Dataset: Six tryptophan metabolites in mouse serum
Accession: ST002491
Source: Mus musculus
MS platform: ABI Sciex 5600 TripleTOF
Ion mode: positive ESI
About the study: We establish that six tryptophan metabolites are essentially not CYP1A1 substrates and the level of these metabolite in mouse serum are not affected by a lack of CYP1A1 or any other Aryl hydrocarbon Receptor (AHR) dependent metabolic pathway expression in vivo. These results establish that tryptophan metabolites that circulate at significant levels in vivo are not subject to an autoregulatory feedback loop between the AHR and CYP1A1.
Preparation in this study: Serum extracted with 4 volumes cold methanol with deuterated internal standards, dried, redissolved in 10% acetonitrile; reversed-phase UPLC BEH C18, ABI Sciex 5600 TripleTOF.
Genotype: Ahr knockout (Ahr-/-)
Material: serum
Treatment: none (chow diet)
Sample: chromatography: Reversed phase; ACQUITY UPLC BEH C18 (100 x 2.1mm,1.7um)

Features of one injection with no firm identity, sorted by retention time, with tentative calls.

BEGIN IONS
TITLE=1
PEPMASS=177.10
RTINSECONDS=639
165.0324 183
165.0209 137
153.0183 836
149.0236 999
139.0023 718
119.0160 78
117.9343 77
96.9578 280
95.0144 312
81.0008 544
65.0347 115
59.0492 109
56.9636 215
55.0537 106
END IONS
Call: Fragments with one fitting formula: 59.0492 C3H7O+, 55.0537 C4H7+.

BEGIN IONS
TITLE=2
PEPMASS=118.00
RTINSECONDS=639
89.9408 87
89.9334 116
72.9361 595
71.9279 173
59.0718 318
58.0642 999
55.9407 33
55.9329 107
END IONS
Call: Likely inorganic or metal-containing ion. Estimated probability 0.80.

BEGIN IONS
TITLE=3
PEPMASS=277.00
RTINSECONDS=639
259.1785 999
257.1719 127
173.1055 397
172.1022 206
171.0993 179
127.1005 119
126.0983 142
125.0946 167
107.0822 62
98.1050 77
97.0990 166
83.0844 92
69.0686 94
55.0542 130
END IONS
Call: Likely inorganic or metal-containing ion. A better scan would help confirm this. Estimated probability 0.78.

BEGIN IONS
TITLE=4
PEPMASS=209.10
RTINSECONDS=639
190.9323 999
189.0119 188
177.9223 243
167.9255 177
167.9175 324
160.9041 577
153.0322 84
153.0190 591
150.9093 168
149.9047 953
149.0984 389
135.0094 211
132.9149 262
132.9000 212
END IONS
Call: Likely inorganic or metal-containing ion. A better scan would help confirm this. Estimated probability 0.78.

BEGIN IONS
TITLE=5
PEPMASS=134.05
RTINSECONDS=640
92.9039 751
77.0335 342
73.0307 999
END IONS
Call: Likely inorganic or metal-containing ion. A better scan would help confirm this. Estimated probability 0.78.

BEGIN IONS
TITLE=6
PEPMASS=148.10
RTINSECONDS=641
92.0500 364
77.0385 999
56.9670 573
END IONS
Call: Likely inorganic or metal-containing ion. A better scan would help confirm this. Estimated probability 0.73.

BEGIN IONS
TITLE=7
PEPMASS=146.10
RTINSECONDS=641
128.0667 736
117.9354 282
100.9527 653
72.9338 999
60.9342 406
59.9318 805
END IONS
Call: Likely inorganic or metal-containing ion. A better scan would help confirm this. Estimated probability 0.78.

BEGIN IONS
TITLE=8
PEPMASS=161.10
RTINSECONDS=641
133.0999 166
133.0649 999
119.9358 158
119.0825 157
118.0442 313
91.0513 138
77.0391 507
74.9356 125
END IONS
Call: Likely inorganic or metal-containing ion. A better scan would help confirm this. Estimated probability 0.78.

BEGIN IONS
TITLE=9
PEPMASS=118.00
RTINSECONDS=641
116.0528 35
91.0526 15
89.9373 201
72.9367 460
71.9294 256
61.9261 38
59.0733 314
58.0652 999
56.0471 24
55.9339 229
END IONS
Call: Likely inorganic or metal-containing ion. Estimated probability 0.80.

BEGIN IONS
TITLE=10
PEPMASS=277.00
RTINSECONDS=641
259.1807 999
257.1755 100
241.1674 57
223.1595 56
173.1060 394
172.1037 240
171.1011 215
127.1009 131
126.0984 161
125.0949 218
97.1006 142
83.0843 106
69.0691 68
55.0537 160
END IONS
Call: Likely inorganic or metal-containing ion. A better scan would help confirm this. Estimated probability 0.78. The spectrum may be mixed.

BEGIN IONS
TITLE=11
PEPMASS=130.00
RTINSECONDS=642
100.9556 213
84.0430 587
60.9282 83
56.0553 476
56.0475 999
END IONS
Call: Likely inorganic or metal-containing ion. A better scan would help confirm this. Estimated probability 0.78.

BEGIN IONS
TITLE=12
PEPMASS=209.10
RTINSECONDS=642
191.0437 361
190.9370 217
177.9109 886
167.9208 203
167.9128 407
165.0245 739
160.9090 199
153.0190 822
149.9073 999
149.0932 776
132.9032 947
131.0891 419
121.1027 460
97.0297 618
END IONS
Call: Likely inorganic or metal-containing ion. A better scan would help confirm this. Estimated probability 0.78.

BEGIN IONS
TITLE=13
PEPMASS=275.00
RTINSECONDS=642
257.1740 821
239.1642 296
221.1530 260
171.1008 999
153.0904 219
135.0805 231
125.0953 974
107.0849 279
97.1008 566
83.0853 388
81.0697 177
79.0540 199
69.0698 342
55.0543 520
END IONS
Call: Fragments with one fitting formula: 69.0698 C5H9+, 55.0543 C4H7+.

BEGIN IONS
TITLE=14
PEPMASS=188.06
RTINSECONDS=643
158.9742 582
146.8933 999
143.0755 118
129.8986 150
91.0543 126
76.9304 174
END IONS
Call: Likely inorganic or metal-containing ion. A better scan would help confirm this. Estimated probability 0.78.

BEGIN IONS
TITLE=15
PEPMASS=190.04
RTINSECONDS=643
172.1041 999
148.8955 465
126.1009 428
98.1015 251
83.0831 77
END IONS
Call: Likely inorganic or metal-containing ion. A better scan would help confirm this. Estimated probability 0.78.

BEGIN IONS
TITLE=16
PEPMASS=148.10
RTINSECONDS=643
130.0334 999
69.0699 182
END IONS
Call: Likely inorganic or metal-containing ion. A better scan would help confirm this. Estimated probability 0.78.

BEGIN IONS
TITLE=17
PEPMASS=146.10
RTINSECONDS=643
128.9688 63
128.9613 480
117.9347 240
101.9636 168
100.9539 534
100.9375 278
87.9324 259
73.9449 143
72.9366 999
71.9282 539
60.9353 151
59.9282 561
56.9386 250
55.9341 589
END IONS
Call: Likely inorganic or metal-containing ion. Estimated probability 0.80.

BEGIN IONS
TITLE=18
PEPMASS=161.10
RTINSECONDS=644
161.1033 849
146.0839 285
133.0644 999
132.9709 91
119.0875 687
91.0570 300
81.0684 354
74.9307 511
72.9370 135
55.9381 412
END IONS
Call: Likely inorganic or metal-containing ion. A better scan would help confirm this. Estimated probability 0.78.

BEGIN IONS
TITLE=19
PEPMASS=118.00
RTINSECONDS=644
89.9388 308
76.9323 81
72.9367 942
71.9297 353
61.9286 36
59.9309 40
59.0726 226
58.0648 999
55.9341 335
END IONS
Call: Likely inorganic or metal-containing ion. Estimated probability 0.80.

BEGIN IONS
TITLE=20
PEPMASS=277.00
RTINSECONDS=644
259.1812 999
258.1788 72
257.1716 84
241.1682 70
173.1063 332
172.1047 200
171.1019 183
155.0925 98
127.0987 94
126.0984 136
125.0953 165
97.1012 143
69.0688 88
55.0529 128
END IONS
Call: Likely inorganic or metal-containing ion. A better scan would help confirm this. Estimated probability 0.78.

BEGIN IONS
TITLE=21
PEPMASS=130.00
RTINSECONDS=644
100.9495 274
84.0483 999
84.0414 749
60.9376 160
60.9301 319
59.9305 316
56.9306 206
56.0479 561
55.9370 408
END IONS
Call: Likely inorganic or metal-containing ion. A better scan would help confirm this. Estimated probability 0.78.

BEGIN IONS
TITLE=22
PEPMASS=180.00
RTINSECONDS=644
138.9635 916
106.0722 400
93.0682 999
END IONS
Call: Likely inorganic or metal-containing ion. A better scan would help confirm this. Estimated probability 0.78.

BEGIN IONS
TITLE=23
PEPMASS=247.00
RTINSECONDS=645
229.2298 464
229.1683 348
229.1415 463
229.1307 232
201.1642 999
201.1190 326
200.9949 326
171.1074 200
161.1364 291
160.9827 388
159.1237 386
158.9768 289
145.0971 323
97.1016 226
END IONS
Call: Unassigned.

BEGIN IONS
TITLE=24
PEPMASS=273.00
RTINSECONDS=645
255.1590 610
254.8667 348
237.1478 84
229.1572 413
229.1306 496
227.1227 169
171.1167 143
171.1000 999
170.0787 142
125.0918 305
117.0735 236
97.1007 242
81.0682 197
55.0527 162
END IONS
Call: Not annotated.

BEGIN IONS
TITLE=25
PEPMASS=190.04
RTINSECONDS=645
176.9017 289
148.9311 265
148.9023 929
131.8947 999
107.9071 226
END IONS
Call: Likely inorganic or metal-containing ion. A better scan would help confirm this. Estimated probability 0.78.

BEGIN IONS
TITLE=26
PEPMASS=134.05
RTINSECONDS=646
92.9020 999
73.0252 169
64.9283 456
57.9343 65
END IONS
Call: Likely inorganic or metal-containing ion. A better scan would help confirm this. Estimated probability 0.78.

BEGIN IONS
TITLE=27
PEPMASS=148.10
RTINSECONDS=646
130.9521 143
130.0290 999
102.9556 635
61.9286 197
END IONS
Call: Likely inorganic or metal-containing ion. A better scan would help confirm this. Estimated probability 0.78.

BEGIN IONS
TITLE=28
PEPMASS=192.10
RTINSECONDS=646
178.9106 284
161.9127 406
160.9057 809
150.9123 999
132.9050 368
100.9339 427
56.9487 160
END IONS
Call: Likely inorganic or metal-containing ion. A better scan would help confirm this. Estimated probability 0.78.

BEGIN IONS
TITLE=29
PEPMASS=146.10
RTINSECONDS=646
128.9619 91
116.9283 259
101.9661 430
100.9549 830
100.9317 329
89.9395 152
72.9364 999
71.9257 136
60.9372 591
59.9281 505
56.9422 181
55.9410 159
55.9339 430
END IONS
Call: Likely inorganic or metal-containing ion. Estimated probability 0.80.
